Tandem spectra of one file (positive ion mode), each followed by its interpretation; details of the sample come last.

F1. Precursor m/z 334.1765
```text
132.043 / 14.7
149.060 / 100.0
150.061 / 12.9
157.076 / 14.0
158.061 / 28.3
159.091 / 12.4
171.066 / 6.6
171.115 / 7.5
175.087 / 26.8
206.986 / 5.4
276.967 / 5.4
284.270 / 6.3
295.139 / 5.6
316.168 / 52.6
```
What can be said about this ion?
Ion C17H24N3O4+, likely [M+H]+ of C17H23N3O4; structure open. Estimated probability 0.80. Observed at 2.3 min.

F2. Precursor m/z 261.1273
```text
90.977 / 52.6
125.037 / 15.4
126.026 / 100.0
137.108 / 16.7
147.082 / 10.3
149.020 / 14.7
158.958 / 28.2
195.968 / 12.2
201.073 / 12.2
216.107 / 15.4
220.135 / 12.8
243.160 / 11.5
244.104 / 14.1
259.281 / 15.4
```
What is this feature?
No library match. No confident formula. Losses from the precursor: CH3NO to 216.107. By mass alone: 137.108 C8H13N2+. Observed at 10.5 min.

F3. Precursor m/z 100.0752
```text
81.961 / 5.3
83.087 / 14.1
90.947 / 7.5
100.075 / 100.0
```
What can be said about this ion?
Tentative composition C5H10NO+. A better scan would help confirm this. Observed at 1.8 min.

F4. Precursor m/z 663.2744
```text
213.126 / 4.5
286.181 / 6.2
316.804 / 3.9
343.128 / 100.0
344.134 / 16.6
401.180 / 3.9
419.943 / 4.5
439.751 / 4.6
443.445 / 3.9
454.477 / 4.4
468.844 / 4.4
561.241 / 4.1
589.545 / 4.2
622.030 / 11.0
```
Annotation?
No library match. Candidate ion formulas, none certain: C27H43N4O15+ (score 0.09, explains 51%). Observed at 2.2 min.

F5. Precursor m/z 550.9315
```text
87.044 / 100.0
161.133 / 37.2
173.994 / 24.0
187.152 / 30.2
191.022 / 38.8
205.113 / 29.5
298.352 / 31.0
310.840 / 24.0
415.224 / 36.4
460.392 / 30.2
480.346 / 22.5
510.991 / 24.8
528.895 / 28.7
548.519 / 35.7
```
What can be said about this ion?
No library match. No confident formula. By mass alone: 161.133 C12H17+, 87.044 C4H7O2+. Observed at 9.7 min.

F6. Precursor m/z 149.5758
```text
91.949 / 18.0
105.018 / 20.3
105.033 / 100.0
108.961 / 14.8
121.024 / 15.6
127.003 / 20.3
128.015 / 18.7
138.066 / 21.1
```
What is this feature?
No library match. No confident formula. Observed at 4.5 min.

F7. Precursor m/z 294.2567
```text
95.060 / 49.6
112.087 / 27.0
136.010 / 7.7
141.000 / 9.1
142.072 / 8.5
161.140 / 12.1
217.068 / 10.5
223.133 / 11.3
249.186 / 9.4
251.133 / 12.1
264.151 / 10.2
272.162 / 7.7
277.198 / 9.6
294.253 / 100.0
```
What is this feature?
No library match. No confident formula. Observed at 4.6 min.

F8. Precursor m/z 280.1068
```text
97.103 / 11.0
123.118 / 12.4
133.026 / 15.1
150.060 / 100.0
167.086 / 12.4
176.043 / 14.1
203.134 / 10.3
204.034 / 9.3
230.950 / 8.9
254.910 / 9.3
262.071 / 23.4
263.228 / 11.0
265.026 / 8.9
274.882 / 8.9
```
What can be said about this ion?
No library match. No confident formula. Observed at 1.2 min.

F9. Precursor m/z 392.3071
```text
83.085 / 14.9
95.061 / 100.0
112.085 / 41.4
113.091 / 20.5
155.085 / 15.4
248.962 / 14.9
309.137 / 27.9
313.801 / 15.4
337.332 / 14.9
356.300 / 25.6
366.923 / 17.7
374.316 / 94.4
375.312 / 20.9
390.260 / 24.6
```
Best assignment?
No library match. No confident formula. By mass alone: 95.061 C5H7N2+. Observed at 4.8 min.

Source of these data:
Sample origin: Homo sapiens
Acquired on: impact
Study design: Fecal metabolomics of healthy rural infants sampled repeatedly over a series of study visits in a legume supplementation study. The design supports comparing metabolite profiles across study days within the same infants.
Clinical group: healthy
Extract: ethanol-water (9:1)
Method: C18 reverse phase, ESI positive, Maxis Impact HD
Material: feces
Time: day 0
Dataset: Malawi Legume Study
Accession: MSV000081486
